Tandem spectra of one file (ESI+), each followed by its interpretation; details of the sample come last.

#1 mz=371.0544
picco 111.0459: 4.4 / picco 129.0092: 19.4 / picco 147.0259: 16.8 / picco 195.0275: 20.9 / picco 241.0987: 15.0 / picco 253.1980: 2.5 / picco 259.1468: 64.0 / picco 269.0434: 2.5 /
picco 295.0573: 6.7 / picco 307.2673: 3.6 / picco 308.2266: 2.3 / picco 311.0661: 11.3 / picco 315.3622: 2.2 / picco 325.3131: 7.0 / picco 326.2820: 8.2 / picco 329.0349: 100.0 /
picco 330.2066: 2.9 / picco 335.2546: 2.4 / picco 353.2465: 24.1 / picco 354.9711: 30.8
Reads as metal adduct ion. A better scan would help confirm this. Observed at 17.2 min.

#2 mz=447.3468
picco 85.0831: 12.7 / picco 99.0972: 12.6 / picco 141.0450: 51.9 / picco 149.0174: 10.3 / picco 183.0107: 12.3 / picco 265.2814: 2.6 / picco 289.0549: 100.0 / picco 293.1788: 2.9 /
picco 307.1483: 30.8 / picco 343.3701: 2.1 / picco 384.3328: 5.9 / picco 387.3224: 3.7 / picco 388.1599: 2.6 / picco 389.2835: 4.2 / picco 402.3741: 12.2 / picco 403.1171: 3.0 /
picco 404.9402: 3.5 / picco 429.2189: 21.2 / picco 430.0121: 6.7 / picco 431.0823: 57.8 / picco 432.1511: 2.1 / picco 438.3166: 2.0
Ion formula probably C28H47O4+. A better scan would help confirm this. Some main peaks are unassigned, so the spectrum may be mixed. Observed at 17.3 min.

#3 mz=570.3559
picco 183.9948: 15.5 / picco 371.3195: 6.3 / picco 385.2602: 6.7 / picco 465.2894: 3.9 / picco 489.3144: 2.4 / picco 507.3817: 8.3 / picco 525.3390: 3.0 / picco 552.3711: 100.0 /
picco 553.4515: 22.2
Composition C30H53NO7P+; not identified further. A better scan would help confirm this. Some main peaks are unassigned, so the spectrum may be mixed. Observed at 17.4 min.

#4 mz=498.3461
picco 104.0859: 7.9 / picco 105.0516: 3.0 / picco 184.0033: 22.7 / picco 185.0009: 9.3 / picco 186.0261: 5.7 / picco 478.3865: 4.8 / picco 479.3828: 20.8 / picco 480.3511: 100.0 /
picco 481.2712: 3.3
Ion formula probably C24H51NO7P+. The selected precursor is its M+2 isotope peak. Observed at 17.5 min.

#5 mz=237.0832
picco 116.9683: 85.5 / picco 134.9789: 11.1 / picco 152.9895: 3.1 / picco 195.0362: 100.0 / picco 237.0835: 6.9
Reads as calcium adduct ion (CaC8H21O3S+). Observed at 17.6 min.

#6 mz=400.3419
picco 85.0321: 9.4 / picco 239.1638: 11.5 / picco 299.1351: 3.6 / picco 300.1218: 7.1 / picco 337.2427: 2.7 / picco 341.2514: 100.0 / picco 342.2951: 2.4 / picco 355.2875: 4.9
Composition C23H46NO4+; not identified further. A better scan would help confirm this. Some main peaks are unassigned, so the spectrum may be mixed. Observed at 17.7 min.

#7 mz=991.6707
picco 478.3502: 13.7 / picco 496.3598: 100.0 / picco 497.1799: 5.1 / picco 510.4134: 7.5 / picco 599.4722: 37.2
Composition C48H101N2O14P2+; not identified further. A better scan would help confirm this. Observed at 17.7 min.

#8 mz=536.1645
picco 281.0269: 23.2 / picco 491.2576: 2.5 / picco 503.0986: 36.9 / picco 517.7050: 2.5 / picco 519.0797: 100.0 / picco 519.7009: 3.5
Reads as siloxane background ion. A better scan would help confirm this. Observed at 17.9 min.

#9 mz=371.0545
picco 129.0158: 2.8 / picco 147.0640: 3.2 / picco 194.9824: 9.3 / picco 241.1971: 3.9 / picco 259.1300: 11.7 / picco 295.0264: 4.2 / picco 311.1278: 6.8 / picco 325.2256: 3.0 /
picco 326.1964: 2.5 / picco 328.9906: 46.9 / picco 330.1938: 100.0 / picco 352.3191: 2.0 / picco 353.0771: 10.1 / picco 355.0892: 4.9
Reads as metal adduct ion. A better scan would help confirm this. Observed at 18.3 min.

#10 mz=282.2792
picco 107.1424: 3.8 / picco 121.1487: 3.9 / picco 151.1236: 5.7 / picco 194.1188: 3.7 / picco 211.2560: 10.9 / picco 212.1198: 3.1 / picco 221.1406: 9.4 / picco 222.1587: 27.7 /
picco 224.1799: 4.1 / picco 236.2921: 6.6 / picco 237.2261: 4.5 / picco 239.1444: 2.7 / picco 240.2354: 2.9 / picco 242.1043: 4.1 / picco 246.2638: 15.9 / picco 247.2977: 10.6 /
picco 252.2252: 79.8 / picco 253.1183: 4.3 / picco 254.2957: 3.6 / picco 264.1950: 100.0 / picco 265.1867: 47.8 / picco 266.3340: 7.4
Ion formula probably C18H36NO+. Some main peaks are unassigned, so the spectrum may be mixed. Observed at 18.3 min.

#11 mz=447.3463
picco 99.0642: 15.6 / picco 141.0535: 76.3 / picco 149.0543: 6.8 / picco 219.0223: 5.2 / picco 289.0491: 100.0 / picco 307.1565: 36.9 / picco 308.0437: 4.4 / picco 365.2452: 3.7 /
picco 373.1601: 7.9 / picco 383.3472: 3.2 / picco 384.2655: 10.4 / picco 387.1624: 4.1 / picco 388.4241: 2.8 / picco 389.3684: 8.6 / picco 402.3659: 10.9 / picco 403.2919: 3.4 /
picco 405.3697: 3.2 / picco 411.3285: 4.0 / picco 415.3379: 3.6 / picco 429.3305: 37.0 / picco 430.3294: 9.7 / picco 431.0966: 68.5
Ion formula probably C28H47O4+. A better scan would help confirm this. Some main peaks are unassigned, so the spectrum may be mixed. Observed at 18.4 min.

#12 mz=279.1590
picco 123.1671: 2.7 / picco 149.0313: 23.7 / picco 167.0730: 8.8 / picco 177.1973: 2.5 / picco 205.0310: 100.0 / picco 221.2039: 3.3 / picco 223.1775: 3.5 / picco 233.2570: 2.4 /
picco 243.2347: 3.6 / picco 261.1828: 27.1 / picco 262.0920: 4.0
Composition C16H23O4+; not identified further. A better scan would help confirm this. Some main peaks are unassigned, so the spectrum may be mixed. Observed at 18.5 min.

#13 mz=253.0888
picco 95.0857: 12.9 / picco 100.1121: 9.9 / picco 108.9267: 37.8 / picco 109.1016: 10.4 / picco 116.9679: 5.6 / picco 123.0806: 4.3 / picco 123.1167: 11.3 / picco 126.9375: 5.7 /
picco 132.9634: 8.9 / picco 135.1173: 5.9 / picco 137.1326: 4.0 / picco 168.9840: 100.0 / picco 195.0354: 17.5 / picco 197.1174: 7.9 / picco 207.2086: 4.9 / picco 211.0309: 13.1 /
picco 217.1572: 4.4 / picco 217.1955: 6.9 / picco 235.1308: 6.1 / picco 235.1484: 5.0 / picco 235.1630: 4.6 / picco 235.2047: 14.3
By mass alone: 135.1173 C10H15+, 123.1167 C9H15+, 109.1016 C8H13+, 95.0857 C7H11+. Observed at 18.5 min.

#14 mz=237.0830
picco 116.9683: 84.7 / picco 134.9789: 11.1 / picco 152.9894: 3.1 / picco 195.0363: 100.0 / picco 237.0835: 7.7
Reads as calcium adduct ion (CaC8H21O3S+). Observed at 18.6 min.

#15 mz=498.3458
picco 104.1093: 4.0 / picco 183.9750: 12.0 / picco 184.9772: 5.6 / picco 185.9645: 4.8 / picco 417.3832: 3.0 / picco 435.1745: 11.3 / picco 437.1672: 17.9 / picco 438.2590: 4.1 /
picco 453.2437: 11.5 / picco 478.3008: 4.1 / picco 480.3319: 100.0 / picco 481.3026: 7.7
Ion formula probably C24H51NO7P+. The selected precursor is its M+2 isotope peak. Observed at 18.7 min.

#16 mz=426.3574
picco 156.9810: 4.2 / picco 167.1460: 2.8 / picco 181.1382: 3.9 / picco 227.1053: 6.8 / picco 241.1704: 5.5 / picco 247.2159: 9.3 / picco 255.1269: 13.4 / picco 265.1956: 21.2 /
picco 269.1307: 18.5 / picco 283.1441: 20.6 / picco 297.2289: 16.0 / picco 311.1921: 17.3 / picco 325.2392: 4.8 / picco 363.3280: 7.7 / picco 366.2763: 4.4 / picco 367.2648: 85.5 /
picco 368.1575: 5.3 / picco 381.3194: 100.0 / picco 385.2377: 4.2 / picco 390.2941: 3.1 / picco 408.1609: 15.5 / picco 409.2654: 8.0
Ion formula probably C25H48NO4+. A better scan would help confirm this. Some main peaks are unassigned, so the spectrum may be mixed. Observed at 18.7 min.

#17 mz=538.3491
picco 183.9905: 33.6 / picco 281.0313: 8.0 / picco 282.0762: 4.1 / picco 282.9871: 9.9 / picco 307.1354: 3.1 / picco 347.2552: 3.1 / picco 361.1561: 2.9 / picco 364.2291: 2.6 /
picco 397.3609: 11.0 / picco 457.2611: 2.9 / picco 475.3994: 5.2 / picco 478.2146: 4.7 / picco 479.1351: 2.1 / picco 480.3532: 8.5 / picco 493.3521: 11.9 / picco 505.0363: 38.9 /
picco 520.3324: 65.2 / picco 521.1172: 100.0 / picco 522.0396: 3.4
Composition C26H53NO8P+; not identified further. A better scan would help confirm this. Some main peaks are unassigned, so the spectrum may be mixed. Observed at 18.8 min.

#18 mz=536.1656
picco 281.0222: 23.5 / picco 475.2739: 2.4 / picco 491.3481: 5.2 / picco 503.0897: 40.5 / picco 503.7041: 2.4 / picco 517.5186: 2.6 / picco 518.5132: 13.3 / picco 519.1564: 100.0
Reads as siloxane background ion. A better scan would help confirm this. Observed at 19.0 min.

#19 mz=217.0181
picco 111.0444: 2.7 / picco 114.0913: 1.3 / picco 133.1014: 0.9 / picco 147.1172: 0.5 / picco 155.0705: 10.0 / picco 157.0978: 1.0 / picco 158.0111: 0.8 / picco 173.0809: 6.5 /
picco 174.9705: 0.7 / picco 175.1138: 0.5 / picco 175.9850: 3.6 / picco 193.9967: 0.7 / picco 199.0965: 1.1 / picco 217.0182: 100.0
By mass alone: 111.0444 C6H7O2+. Observed at 19.0 min.

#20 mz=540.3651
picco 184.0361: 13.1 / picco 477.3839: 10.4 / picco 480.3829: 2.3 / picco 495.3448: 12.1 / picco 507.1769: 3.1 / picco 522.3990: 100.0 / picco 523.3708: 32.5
Composition C26H55NO8P+; not identified further. A better scan would help confirm this. Some main peaks are unassigned, so the spectrum may be mixed. Observed at 19.0 min.

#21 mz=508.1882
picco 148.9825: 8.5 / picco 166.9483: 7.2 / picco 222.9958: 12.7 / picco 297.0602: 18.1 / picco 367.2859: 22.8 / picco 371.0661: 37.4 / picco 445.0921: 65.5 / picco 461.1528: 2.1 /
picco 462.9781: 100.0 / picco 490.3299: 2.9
Reads as siloxane background ion. A better scan would help confirm this. Observed at 19.1 min.

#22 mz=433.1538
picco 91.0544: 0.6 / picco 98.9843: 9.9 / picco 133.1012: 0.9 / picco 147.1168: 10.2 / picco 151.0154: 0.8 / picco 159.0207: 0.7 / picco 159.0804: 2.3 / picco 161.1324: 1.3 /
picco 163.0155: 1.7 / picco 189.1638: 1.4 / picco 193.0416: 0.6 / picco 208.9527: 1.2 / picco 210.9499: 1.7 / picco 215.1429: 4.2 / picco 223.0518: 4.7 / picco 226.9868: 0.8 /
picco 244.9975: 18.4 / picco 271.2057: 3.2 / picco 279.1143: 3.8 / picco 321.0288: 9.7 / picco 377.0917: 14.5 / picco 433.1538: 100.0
Candidate ion formulas, none certain: C24H27NaO4P+ (score 0.10, explains 94%). Losses from the precursor: C4H8 to 377.0917. By mass alone: 161.1324 C12H17+, 147.1168 C11H15+. Observed at 19.1 min.

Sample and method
Organism or sample type: Mus musculus
Instrument: LTQ Orbitrap Velos Pro
Preparation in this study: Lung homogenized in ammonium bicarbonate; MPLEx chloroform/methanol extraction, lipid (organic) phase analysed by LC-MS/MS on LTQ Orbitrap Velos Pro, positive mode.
This injection: method: lipidomics LC-MS/MS positive mode, LTQ Orbitrap Velos Pro; material: lung; time: 1 days
Data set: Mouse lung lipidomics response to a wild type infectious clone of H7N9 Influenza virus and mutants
